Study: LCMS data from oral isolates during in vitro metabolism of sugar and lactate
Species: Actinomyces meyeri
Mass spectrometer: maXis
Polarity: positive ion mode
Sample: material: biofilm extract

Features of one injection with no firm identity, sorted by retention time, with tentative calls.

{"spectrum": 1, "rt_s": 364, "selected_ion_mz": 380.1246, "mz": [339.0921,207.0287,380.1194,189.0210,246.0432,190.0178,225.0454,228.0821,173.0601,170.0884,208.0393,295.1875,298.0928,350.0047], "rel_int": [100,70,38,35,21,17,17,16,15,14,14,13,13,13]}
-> Candidate ion formulas, none certain: C18H17F3N3O3+ (score 0.23, explains 92%). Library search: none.

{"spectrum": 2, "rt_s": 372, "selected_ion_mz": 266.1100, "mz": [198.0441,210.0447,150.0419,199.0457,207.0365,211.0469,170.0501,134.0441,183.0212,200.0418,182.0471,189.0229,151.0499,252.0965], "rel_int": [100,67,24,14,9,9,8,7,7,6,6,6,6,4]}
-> Ion C11H16N5OS+, likely [M+H]+ of C11H15N5OS; structure open. (p = 0.88).
Chance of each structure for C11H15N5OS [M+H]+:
  0.14 CSc1nc(NCC=C(C)C)c2[nH]c(=O)[nH]c2n1 (in silico)
  0.86 not listed
Fragment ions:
  m/z 210.0447 C7H8N5OS+ loss of C4H8
  m/z 198.0441 C6H8N5OS+ loss of C5H8
  m/z 189.0229 C8H5N4S+ loss of C3H11NO
  m/z 182.0471 C6H8N5S+ loss of C5H8O
  m/z 170.0501 C5H8N5S+ loss of C6H8O
  m/z 150.0419 C5H4N5O+
  m/z 134.0441 C5H4N5+

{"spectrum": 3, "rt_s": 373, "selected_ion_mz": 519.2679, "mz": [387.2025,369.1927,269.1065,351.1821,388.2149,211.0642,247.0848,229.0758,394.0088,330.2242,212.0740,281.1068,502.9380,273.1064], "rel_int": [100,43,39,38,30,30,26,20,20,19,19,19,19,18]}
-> Candidate ion formulas, none certain: C25H45O7P2+ (score 0.10, explains 91%). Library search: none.

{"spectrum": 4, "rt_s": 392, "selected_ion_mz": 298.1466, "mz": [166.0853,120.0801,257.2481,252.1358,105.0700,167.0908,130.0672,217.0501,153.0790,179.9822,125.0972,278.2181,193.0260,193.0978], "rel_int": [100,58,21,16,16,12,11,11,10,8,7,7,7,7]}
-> Ion C18H20NO3+, likely [M+H]+ of C18H19NO3; structure open. (p = 0.77).
Chance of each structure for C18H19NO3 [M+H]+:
  0.18 3-phenyl-2-(3-phenylpropanoylamino)propanoic acid, O=C(CCc1ccccc1)NC(Cc1ccccc1)C(=O)O
  0.05 2-[[2-(4-methylphenyl)acetyl]amino]-3-phenylpropanoic acid, Cc1ccc(CC(=O)NC(Cc2ccccc2)C(=O)O)cc1
  0.77 not listed
Fragment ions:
  m/z 252.1358 C17H18NO+ loss of CH2O2
  m/z 166.0853 C9H12NO2+
  m/z 125.0972 C8H13O+
  m/z 120.0801 C8H10N+
  m/z 105.0700 C8H9+

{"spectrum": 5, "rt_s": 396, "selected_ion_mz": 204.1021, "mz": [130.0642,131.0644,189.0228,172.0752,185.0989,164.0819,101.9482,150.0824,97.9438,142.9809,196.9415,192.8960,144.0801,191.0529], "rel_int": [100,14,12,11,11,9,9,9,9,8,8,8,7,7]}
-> Ion C12H14NO2+, likely [M+H]+ of C12H13NO2; structure open. Likely class: Indoles and derivatives. (p = 0.90).
Chance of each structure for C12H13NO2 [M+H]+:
  0.11 Ethyl 3-indoleacetate, CCOC(=O)Cc1c[nH]c2ccccc12
  0.04 Methyl 3-(1H-indol-3-yl)propanoate, COC(=O)CCc1c[nH]c2ccccc12
  0.85 not listed
Fragment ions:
  m/z 172.0752 C11H10NO+ loss of CH4O
  m/z 144.0801 C10H10N+ loss of C2H4O2
  m/z 130.0642 C9H8N+ loss of C3H6O2

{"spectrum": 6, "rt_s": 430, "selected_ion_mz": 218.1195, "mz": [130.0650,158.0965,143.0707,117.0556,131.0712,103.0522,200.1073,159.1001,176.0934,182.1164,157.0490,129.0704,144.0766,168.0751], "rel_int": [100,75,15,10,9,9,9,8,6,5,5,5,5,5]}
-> Ion C13H16NO2+, likely [M+H]+ of C13H15NO2; structure open. (p = 0.89).
Chance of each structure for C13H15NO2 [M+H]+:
  0.19 5-(1H-indol-3-yl)pentanoic acid, O=C(O)CCCCc1c[nH]c2ccccc12
  0.08 COC(=O)CCCc1c[nH]c2ccccc12
  0.73 not listed
Fragment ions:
  m/z 200.1073 C13H14NO+ loss of H2O
  m/z 158.0965 C11H12N+ loss of C2H4O2
  m/z 130.0650 C9H8N+ loss of C4H8O2
  m/z 129.0704 C10H9+ loss of C3H7NO2
  m/z 103.0522 C8H7+

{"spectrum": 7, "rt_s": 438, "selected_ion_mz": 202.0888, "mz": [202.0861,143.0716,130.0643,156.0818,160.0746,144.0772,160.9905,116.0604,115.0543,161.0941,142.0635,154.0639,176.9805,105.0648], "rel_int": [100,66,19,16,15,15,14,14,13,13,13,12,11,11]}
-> Ion formula probably C12H12NO2+. This spectrum alone may not be enough to confirm it.

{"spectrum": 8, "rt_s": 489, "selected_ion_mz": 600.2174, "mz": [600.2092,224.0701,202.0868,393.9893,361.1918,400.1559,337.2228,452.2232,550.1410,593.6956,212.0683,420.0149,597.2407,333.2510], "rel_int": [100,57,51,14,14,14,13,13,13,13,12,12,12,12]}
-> Candidate ion formulas, none certain: C23H38NO17+ (score 0.18, explains 60%). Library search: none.

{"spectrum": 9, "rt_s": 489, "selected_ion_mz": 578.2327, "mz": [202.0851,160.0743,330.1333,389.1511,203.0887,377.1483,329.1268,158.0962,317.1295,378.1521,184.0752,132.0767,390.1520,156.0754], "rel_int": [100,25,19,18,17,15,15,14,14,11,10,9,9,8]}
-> Formula: undetermined. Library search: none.

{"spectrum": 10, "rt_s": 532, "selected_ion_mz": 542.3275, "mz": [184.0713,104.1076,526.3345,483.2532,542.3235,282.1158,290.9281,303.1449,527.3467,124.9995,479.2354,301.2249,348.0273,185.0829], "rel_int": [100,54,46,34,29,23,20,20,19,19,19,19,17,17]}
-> Ion formula probably C26H50NNaO7P+. This ion alone may not settle the call. Much of the strong signal is not assigned to this ion.

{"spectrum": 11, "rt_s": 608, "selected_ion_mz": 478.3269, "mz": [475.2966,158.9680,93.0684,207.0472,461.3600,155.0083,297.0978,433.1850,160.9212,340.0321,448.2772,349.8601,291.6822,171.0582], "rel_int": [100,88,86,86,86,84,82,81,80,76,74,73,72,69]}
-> Ion formula probably C33H40N3+. This scan alone may not settle the call.

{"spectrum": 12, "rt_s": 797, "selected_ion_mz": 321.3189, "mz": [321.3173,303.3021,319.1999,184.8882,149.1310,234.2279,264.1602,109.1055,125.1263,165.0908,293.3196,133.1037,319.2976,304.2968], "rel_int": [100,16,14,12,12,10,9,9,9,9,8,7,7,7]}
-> Ion formula probably C22H41O+. This scan alone may not settle the call.

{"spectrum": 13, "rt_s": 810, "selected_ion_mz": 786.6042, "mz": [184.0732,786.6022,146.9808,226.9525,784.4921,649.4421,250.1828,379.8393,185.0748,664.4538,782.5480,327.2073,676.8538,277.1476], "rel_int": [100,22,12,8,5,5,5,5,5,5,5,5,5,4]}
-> Ion formula probably C44H85NO8P+. (p = 0.90)
